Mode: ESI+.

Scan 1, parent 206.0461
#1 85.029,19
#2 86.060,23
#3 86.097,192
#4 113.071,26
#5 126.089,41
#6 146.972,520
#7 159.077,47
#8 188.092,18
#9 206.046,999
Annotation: Losses from the precursor: C3H9N to 146.972. Peaks explained: 146.972 C2H4NaO4S+, 126.089 C5H13NNaO+, 86.097 C5H12N+, 86.060 C4H8NO+. [M+Na]+ of C5H13NO4S, probably choline sulfate, C[N+](C)(C)CCOS(=O)(=O)[O-]. Class: Organic sulfuric acids and derivatives. Eluted at 0.3 min.
Ranked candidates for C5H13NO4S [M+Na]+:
choline sulfate, C[N+](C)(C)CCOS(=O)(=O)[O-]: 78%
not listed: 22%

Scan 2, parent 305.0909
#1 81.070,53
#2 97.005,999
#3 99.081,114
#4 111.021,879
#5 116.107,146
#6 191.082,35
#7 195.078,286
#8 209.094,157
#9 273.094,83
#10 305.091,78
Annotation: Assigned ions: 111.021 C2H8O3P+, 97.005 CH6O3P+. Best ion formula, uncertain: C9H23O7P2+. Eluted at 1.1 min.

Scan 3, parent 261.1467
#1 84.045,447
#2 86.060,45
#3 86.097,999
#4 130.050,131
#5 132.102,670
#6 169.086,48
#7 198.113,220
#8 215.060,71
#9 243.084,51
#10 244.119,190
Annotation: Fragments: 244.119 C11H18NO5+, 198.113 C10H16NO3+, 132.102 C6H14NO2+, 130.050 C5H8NO3+, 86.097 C5H12N+, 84.045 C4H6NO+. [M+H]+ of C11H20N2O5; a weak lead is gamma-Glutamylleucine, CC(C)CC(NC(=O)CCC(N)C(=O)O)C(=O)O or something close to it. Eluted at 1.1 min.
Ranked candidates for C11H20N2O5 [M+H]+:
gamma-Glutamylleucine, CC(C)CC(NC(=O)CCC(N)C(=O)O)C(=O)O: 38%
gamma-Glu-Ile, CCC(C)C(NC(=O)CCC(N)C(=O)O)C(=O)O: 11%
2-[[(4S)-4-amino-4-carboxybutanoyl]amino]hexanoic acid, CCCCC(NC(=O)CCC(N)C(=O)O)C(=O)O: 3%
not listed: 48%

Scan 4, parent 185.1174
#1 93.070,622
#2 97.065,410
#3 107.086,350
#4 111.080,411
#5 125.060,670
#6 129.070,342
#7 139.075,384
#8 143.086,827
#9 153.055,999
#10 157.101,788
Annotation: Losses from the precursor: C2H6O to 139.075. Assigned ions: 125.060 C7H9O2+, 111.080 C7H11O+, 97.065 C6H9O+, 93.070 C7H9+. C10H17O3+; most likely C10H16O3 as [M+H]+. No structure assigned. Eluted at 3.9 min.

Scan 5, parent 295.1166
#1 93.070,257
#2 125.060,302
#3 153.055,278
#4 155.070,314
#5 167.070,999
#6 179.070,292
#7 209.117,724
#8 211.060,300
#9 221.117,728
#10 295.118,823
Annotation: Losses from the precursor: C3H2O3 to 209.117. Small ions: 155.070 C8H11O3+, 153.055 C8H9O3+, 125.060 C7H9O2+, 93.070 C7H9+. Ranked ion formulas (unconfirmed): C15H19O6+ (100% of fragment height). Top candidate: [M+H]+ of C15H18O6. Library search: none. Eluted at 3.9 min.

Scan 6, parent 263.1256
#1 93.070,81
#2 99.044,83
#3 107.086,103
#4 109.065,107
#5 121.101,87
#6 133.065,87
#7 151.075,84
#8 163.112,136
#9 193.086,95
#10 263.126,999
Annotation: Peaks explained: 193.086 C11H13O3+, 163.112 C11H15O+, 109.065 C7H9O+, 107.086 C8H11+. Best ion formula, uncertain: C13H20NaO4+. Eluted at 4.6 min.

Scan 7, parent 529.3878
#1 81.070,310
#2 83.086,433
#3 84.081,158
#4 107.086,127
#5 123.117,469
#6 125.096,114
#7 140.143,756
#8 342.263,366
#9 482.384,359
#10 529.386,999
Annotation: C28H53N2O7+; most likely C28H52N2O7 as [M+H]+. No structure assigned. Eluted at 4.7 min.

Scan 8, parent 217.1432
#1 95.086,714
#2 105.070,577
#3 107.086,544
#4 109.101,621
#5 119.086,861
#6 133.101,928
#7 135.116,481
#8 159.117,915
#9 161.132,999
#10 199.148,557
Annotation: Fragments: 133.101 C10H13+, 119.086 C9H11+, 109.101 C8H13+, 95.086 C7H11+. Best ion formula, uncertain: C11H21O4+. Eluted at 4.9 min.

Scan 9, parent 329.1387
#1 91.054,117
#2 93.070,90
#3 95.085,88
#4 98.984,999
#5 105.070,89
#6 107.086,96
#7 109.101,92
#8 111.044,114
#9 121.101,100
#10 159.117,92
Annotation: Best ion formula, uncertain: C19H21O5+. This ion alone may not settle the call. Much of the strong signal is not assigned to this ion. Eluted at 4.9 min.

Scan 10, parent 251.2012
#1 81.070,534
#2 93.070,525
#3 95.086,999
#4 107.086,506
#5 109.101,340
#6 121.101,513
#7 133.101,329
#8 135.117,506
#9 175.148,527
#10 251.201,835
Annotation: Best ion formula, uncertain: C16H27O2+. This scan alone may not settle the call. Eluted at 5.1 min.

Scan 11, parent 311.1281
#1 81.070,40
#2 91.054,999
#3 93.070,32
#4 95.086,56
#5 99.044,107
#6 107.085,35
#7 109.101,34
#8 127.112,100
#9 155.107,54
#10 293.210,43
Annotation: Best ion formula, uncertain: C19H19O4+. This ion alone may not settle the call. Eluted at 5.1 min.

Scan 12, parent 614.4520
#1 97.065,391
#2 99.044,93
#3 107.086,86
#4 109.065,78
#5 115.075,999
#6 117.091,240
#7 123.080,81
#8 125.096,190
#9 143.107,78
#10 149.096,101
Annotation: Small ions: 149.096 C10H13O+, 125.096 C8H13O+, 117.091 C6H13O2+, 115.075 C6H11O2+, 97.065 C6H9O+. No confident formula. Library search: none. Eluted at 5.1 min.

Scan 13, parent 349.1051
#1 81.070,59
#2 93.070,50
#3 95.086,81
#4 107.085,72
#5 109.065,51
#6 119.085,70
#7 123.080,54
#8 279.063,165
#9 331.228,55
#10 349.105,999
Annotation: Small ions: 123.080 C8H11O+, 119.085 C9H11+, 107.085 C8H11+, 95.086 C7H11+, 81.070 C6H9+. Ranked ion formulas (unconfirmed): C14H22O8P+ (90% of fragment height). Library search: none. Eluted at 5.1 min.

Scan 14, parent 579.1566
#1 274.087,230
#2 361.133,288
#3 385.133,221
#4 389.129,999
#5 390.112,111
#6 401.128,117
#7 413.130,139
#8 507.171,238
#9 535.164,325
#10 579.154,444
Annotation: Fragment formulas: 535.164 C35H23N2O4+, 507.171 C34H23N2O3+, 389.129 C26H17N2O2+, 361.133 C25H17N2O+. Best ion formula, uncertain: C36H23N2O6+. Eluted at 5.2 min.

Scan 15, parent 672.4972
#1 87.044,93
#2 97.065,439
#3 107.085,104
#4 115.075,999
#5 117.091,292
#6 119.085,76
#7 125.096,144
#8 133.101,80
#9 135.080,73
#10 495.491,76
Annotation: Best ion formula, uncertain: C34H71O12+. What was isolated is the M+1 isotope of that ion. Eluted at 5.4 min.

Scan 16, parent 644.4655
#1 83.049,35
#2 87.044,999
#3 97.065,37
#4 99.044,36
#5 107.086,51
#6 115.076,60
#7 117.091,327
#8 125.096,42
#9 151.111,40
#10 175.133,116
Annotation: Small ions: 117.091 C6H13O2+, 115.076 C6H11O2+, 107.086 C8H11+, 87.044 C4H7O2+. No confident formula. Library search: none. Eluted at 5.6 min.

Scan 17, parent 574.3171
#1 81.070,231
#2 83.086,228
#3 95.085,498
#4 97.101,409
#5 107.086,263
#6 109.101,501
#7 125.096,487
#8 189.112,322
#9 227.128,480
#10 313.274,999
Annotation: Small ions: 125.096 C8H13O+, 109.101 C8H13+, 107.086 C8H11+, 97.101 C7H13+, 95.085 C7H11+. Ranked ion formulas (unconfirmed): C35H44NO6+ (93% of fragment height). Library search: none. Eluted at 5.7 min.

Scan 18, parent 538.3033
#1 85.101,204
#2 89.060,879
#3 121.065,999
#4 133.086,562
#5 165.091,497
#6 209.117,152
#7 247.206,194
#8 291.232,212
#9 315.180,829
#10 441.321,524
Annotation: Fragment formulas: 121.065 C8H9O+, 89.060 C4H9O2+. [M+NH4]+ of C25H44O9S; a weak lead is CCCCCCCCCc1ccc(OCCOCCOCCOCCOCCOS(=O)(=O)O)cc1 or something close to it. Class: Benzene and substituted derivatives. Eluted at 5.9 min.
Ranked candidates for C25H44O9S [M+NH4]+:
CCCCCCCCCc1ccc(OCCOCCOCCOCCOCCOS(=O)(=O)O)cc1: 29%
CCCCCCC(C)(C)c1ccc(OCCOCCOCCOCCOCCOS(=O)(=O)O)cc1 (in silico): 9%
not listed: 62%

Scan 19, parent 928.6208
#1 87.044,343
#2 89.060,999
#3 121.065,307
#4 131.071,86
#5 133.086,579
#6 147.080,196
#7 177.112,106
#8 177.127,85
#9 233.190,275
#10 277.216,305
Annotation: Fragment formulas: 133.086 C6H13O3+, 89.060 C4H9O2+. C46H90NO17+; most likely C46H86O17 as [M+NH4]+. No structure assigned. Eluted at 5.9 min.
Ranked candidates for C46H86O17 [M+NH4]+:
CC(C)(C)CC(C)(C)c1ccc(OCCOCCOCCOCCOCCOCCOCCOCCOCCOCCOCCOCCOCCOCCOCCOCCO)cc1: 32%
CCCCCCCCc1ccc(OCCOCCOCCOCCOCCOCCOCCOCCOCCOCCOCCOCCOCCOCCOCCOCCO)cc1: 14%
not listed: 54%

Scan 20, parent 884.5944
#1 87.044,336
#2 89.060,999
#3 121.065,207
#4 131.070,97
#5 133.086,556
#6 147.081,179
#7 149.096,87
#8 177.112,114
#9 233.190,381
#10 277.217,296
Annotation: Fragments: 233.190 C16H25O+, 133.086 C6H13O3+, 89.060 C4H9O2+. Tentatively CC(C)(C)CC(C)(C)c1ccc(OCCOCCOCCOCCOCCOCCOCCOCCOCCOCCOCCOCCOCCOCCOCCO)cc1 (C44H82O16, [M+NH4]+). Eluted at 5.9 min.
Ranked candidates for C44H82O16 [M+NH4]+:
CC(C)(C)CC(C)(C)c1ccc(OCCOCCOCCOCCOCCOCCOCCOCCOCCOCCOCCOCCOCCOCCOCCO)cc1: 56%
not listed: 44%

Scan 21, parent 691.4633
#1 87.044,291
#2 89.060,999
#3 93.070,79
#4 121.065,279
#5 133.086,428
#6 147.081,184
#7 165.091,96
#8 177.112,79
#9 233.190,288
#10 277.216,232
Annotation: Main product ions: 277.216 C18H29O2+, 233.190 C16H25O+, 133.086 C6H13O3+, 121.065 C8H9O+, 89.060 C4H9O2+, 87.044 C4H7O2+. [M+H]+ of C36H66O12; a weak lead is CCCCCCCCc1ccc(OCCOCCOCCOCCOCCOCCOCCOCCOCCOCCOCCO)cc1 or something close to it. Eluted at 6.0 min.
Ranked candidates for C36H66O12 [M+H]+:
CCCCCCCCc1ccc(OCCOCCOCCOCCOCCOCCOCCOCCOCCOCCOCCO)cc1: 22%
Octoxynol-11, CC(C)(C)CC(C)(C)c1ccc(OCCOCCOCCOCCOCCOCCOCCOCCOCCOCCOCCO)cc1: 16%
not listed: 62%

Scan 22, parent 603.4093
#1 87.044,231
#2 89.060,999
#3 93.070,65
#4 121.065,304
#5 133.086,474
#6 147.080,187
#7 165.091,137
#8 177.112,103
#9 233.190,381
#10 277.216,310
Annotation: Main product ions: 133.086 C6H13O3+, 89.060 C4H9O2+. Tentatively Igepal CA, CC(C)(C)CC(C)(C)c1ccc(OCCOCCOCCOCCOCCOCCOCCOCCOCCO)cc1 (C32H58O10, [M+H]+). Eluted at 6.0 min.
Ranked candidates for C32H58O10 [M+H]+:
Igepal CA, CC(C)(C)CC(C)(C)c1ccc(OCCOCCOCCOCCOCCOCCOCCOCCOCCO)cc1: 56%
not listed: 44%

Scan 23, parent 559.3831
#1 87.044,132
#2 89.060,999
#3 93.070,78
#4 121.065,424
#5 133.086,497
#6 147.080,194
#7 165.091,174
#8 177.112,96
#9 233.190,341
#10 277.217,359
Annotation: Assigned ions: 133.086 C6H13O3+, 89.060 C4H9O2+. Tentatively Anapoe-X-114, CC(C)(C)CC(C)(C)c1ccc(OCCOCCOCCOCCOCCOCCOCCOCCO)cc1 (C30H54O9, [M+H]+). Eluted at 6.0 min.
Ranked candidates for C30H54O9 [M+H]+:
Anapoe-X-114, CC(C)(C)CC(C)(C)c1ccc(OCCOCCOCCOCCOCCOCCOCCOCCO)cc1: 68%
not listed: 32%

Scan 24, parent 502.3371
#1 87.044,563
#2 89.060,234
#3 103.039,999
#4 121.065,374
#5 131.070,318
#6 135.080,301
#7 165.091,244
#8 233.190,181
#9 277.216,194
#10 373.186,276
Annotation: Peaks explained: 373.186 C18H29O8+, 135.080 C9H11O+, 131.070 C6H11O3+, 121.065 C8H9O+, 103.039 C4H7O3+, 87.044 C4H7O2+. Tentatively CC(C)(C)CC(C)(C)c1ccc(OCCOCCOCCOCCOCCOCC(=O)O)cc1 (C26H44O8, [M+NH4]+). Eluted at 6.1 min.
Ranked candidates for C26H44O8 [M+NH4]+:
CC(C)(C)CC(C)(C)c1ccc(OCCOCCOCCOCCOCCOCC(=O)O)cc1: 59%
CCCCCCCCc1ccc(OCCOCCOCCOCCOCCOCC(=O)O)cc1: 12%
CCCCCC(C)(C)c1ccc(OCCOCCOCCOCCOCCOCC(=O)O)cc1: 3%
not listed: 26%

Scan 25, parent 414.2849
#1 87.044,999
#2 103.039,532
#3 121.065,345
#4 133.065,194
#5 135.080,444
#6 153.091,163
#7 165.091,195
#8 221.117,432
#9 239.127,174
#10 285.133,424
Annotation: Fragments: 285.133 C14H21O6+, 221.117 C13H17O3+, 135.080 C9H11O+, 121.065 C8H9O+, 103.039 C4H7O3+, 87.044 C4H7O2+. C22H40NO6+; most likely C22H36O6 as [M+NH4]+. No structure assigned. Eluted at 6.1 min.
Ranked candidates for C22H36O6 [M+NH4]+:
CC(C)(C)CC(C)(C)c1ccc(OCCOCCOCCOCC(=O)O)cc1 (in silico): 11%
2-[2-[2-[2-(4-octylphenoxy)ethoxy]ethoxy]ethoxy]acetic acid, CCCCCCCCc1ccc(OCCOCCOCCOCC(=O)O)cc1: 8%
CCCCCC(C)(C)c1ccc(OCCOCCOCCOCC(=O)O)cc1: 5%
not listed: 76%

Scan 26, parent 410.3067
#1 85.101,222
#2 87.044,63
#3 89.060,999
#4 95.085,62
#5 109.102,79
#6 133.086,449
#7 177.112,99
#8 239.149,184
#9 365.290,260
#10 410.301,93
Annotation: Small ions: 133.086 C6H13O3+, 109.102 C8H13+, 89.060 C4H9O2+, 87.044 C4H7O2+, 85.101 C6H13+. Commonly read as 133.086 (polyethylene glycol unit), 89.060 (polyethylene glycol unit), though other structures fit. No confident formula. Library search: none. Eluted at 6.1 min.

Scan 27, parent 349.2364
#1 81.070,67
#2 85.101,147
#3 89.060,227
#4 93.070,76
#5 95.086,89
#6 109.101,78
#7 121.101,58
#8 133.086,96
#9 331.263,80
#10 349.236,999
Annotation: Small ions: 133.086 C6H13O3+, 109.101 C8H13+, 95.086 C7H11+, 89.060 C4H9O2+, 85.101 C6H13+. Commonly read as 133.086 (polyethylene glycol unit), 89.060 (polyethylene glycol unit), though other structures fit. No confident formula. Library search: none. Eluted at 6.2 min.

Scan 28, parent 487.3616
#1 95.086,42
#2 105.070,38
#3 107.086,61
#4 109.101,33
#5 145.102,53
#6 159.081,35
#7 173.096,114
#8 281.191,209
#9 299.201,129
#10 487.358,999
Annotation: Small ions: 145.102 C11H13+, 109.101 C8H13+, 107.086 C8H11+, 105.070 C8H9+, 95.086 C7H11+. No confident formula. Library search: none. Eluted at 6.7 min.

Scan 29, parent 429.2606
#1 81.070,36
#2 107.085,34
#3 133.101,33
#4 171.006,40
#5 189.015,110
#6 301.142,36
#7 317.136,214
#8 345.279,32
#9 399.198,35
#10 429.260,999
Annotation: C24H38NaO5+; most likely C24H38O5 as [M+Na]+. No structure assigned. Eluted at 7.4 min.
Ranked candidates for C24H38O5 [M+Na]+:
CCCCCCCCOC(=O)c1ccccc1C(=O)OCCCCCCCCO (in silico): 8%
CCCCC(CC)COC(=O)c1ccccc1C(=O)OCC(CC)CC(O)CC: 5%
not listed: 87%

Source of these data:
Study organism: Homo sapiens
MS platform: Q Exactive
Preparation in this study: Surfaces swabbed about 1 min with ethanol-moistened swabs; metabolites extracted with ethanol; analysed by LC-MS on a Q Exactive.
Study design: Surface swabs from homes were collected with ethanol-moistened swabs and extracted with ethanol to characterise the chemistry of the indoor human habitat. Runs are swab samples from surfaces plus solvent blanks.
This injection: extract: ethanol; material: surface swab; setting: house
Project: Homechem LCMS data
